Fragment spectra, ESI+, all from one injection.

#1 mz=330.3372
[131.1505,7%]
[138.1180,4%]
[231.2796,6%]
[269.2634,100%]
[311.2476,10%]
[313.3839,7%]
Best ion formula, uncertain: C20H44NO2+. Some main peaks are unassigned, so the spectrum may be mixed. It comes off at 9.8 min.

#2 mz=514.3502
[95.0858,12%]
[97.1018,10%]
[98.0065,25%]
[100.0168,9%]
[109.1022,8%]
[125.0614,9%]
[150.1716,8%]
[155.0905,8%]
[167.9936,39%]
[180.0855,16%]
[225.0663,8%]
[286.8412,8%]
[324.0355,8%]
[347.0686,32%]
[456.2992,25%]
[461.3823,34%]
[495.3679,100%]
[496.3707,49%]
Fragments with one fitting formula: 97.1018 C7H13+, 95.0858 C7H11+. Formula: undetermined. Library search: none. It comes off at 9.8 min.

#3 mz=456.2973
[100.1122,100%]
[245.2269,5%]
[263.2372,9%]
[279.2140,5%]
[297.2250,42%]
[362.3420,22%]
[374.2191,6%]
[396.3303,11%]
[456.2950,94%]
Candidate ion formulas, none certain: C25H46NO2S2+ (score 0.76, explains 98%). The first would be C25H45NO2S2 as [M+H]+. Under C25H46NO2S2+: fragments: 396.3303 C24H46NOS+, 374.2191 C19H36NO2S2+, 362.3420 C24H44NO+, 297.2250 C18H33OS+, 279.2140 C18H31S+, 263.2372 C18H31O+, 245.2269 C18H29+, 100.1122 C6H14N+. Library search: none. It comes off at 9.9 min.

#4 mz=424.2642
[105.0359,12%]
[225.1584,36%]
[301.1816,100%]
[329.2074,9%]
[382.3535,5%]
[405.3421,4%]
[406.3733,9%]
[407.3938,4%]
Composition C30H34NO+; not identified further. This scan alone may not settle the call. It comes off at 9.9 min.

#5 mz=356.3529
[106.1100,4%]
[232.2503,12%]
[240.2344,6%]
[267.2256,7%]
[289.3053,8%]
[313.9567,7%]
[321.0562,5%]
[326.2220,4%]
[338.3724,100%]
Composition C22H46NO2+; not identified further. Some main peaks are unassigned, so the spectrum may be mixed. It comes off at 10.0 min.

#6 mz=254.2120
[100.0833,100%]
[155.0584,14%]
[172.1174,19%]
Best ion formula, uncertain: C15H28NO2+. Some main peaks are unassigned, so the spectrum may be mixed. It comes off at 10.0 min.

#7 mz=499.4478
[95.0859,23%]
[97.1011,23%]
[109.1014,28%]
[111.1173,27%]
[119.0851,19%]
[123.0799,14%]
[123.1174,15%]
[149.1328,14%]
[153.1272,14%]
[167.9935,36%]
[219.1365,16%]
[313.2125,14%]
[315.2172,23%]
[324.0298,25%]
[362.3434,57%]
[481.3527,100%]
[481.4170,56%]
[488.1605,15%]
Fragments with one fitting formula: 149.1328 C11H17+, 123.1174 C9H15+, 119.0851 C9H11+, 111.1173 C8H15+, 109.1014 C8H13+, 97.1011 C7H13+, 95.0859 C7H11+. Formula: undetermined. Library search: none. It comes off at 10.0 min.

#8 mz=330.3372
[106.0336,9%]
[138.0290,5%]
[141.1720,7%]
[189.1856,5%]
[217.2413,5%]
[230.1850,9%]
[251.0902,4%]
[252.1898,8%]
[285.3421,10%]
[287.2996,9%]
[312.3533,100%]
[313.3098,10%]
Best ion formula, uncertain: C20H44NO2+. Some main peaks are unassigned, so the spectrum may be mixed. It comes off at 10.0 min.

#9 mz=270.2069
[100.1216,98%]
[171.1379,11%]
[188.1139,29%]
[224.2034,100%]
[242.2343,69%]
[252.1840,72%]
Composition C15H28NO3+; not identified further. This scan alone may not settle the call. Some main peaks are unassigned, so the spectrum may be mixed. It comes off at 10.0 min.

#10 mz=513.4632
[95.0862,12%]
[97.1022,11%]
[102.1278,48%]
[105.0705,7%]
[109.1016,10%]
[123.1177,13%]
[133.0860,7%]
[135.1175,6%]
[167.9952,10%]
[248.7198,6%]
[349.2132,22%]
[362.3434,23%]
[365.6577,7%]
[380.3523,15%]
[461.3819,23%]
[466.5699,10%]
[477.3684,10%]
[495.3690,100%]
Fragments with one fitting formula: 135.1175 C10H15+, 133.0860 C6H13O3+, 123.1177 C9H15+, 109.1016 C8H13+, 105.0705 C8H9+, 102.1278 C6H16N+, 95.0862 C7H11+. Formula: undetermined. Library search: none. It comes off at 10.0 min.

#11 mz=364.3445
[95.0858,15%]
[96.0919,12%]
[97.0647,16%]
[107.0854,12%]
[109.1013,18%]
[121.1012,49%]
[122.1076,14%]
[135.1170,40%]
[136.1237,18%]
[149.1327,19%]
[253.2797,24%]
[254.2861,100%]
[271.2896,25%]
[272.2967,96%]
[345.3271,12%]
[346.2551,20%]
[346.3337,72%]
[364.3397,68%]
Neutral losses: H2O to 346.3337. Fragments with one fitting formula: 149.1327 C11H17+, 135.1170 C10H15+, 121.1012 C9H13+, 109.1013 C8H13+, 107.0854 C8H11+, 97.0647 C6H9O+, 95.0858 C7H11+. Formula: undetermined. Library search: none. It comes off at 10.0 min.

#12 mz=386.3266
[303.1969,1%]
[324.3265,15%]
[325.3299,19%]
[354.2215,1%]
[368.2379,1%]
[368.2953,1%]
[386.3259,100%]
Best ion formula, uncertain: C22H44NO4+. It comes off at 10.0 min.

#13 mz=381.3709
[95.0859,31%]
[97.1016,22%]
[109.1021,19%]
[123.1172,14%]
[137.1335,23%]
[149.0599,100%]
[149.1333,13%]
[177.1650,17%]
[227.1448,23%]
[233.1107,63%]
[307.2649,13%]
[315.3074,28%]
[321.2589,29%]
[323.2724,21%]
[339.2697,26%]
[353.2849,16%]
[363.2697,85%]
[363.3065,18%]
Fragments with one fitting formula: 149.1333 C11H17+, 123.1172 C9H15+, 97.1016 C7H13+, 95.0859 C7H11+. Formula: undetermined. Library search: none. It comes off at 10.1 min.

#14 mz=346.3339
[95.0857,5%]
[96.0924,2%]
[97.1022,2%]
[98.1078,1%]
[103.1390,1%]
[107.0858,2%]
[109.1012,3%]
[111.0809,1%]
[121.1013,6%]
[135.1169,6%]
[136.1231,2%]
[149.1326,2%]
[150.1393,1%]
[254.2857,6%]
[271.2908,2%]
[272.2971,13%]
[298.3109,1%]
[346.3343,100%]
Fragments with one fitting formula: 135.1169 C10H15+, 121.1013 C9H13+, 111.0809 C7H11O+, 109.1012 C8H13+, 107.0858 C8H11+, 95.0857 C7H11+. Formula: undetermined. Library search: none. It comes off at 10.1 min.

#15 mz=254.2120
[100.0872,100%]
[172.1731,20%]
Best ion formula, uncertain: C15H28NO2+. It comes off at 10.1 min.

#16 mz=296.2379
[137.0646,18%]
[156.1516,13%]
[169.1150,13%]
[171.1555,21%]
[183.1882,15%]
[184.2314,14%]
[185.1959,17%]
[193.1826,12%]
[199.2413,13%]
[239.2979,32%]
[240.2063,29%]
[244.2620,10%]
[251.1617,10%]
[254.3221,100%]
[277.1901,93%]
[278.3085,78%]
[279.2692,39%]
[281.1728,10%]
Best ion formula, uncertain: C21H30N+. This scan alone may not settle the call. Some main peaks are unassigned, so the spectrum may be mixed. It comes off at 10.1 min.

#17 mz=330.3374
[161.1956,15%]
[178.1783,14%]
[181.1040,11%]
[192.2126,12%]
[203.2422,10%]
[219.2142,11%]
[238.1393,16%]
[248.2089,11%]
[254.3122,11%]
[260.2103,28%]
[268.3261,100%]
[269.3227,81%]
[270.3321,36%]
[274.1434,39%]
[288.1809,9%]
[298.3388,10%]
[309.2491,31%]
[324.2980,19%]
Best ion formula, uncertain: C20H44NO2+. Some main peaks are unassigned, so the spectrum may be mixed. It comes off at 10.1 min.

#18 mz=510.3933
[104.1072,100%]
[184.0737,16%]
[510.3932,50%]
Probably LPC O-18:0, C26H56NO6P, as [M+H]+. Estimated probability 0.75. It comes off at 10.1 min.
Assigned peaks: 104.1072 C5H14NO+ | 184.0737 C5H15NO4P+ | 510.3932 precursor

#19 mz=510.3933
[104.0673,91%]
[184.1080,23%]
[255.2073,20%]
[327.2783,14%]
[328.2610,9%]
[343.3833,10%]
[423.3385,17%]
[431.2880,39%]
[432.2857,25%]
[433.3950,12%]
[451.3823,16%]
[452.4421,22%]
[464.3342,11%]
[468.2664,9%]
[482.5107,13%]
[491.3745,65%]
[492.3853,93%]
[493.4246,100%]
Best ion formula, uncertain: C26H57NO6P+. This scan alone may not settle the call. It comes off at 10.1 min.

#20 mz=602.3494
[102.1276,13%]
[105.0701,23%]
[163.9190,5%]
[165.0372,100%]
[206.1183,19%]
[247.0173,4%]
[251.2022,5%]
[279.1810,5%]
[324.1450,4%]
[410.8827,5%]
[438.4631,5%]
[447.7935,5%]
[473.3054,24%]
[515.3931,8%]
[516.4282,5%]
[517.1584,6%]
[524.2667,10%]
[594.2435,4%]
Neutral losses: C5H7NO3 to 473.3054. Fragments with one fitting formula: 105.0701 C8H9+, 102.1276 C6H16N+. Formula: undetermined. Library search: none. It comes off at 10.2 min.

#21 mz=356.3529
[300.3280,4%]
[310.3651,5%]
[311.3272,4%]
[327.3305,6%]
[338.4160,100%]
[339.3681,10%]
Composition C22H46NO2+; not identified further. Some main peaks are unassigned, so the spectrum may be mixed. It comes off at 10.3 min.

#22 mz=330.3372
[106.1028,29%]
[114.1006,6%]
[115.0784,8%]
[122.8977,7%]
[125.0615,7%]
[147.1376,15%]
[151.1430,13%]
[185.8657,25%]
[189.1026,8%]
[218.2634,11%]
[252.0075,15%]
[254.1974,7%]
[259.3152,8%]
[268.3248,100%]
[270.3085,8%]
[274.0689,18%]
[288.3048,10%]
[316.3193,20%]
Best ion formula, uncertain: C20H44NO2+. Some main peaks are unassigned, so the spectrum may be mixed. It comes off at 10.3 min.

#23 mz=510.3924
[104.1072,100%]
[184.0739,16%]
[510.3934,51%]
Probably LPC O-18:0, C26H56NO6P, as [M+H]+. Estimated probability 0.75. It comes off at 10.3 min.
Assigned peaks: 104.1072 C5H14NO+ | 184.0739 C5H15NO4P+ | 510.3934 precursor

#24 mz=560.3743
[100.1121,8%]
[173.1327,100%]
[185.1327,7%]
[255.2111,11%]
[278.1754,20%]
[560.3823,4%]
Candidate ion formulas, none certain: C36H50NO4+ (score 0.83, explains 96%). Under C36H50NO4+: fragments: 278.1754 C16H24NO3+, 255.2111 C19H27+, 185.1327 C14H17+, 173.1327 C13H17+, 100.1121 C6H14N+. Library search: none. It comes off at 10.3 min.

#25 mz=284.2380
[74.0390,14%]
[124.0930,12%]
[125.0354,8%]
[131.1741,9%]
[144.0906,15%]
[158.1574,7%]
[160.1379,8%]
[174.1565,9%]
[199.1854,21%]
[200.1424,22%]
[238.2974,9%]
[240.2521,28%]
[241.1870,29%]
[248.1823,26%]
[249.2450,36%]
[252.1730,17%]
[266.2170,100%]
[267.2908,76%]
Best ion formula, uncertain: C20H30N+. This scan alone may not settle the call. Some main peaks are unassigned, so the spectrum may be mixed. It comes off at 10.4 min.

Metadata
Organism or sample type: Homo sapiens
Acquired on: LTQ Orbitrap Velos
Sample metadata: time: 48 h; material: cells; strain: HEK293T; treatment: viral protein NSP5 C145A mutant plasmid
Dataset: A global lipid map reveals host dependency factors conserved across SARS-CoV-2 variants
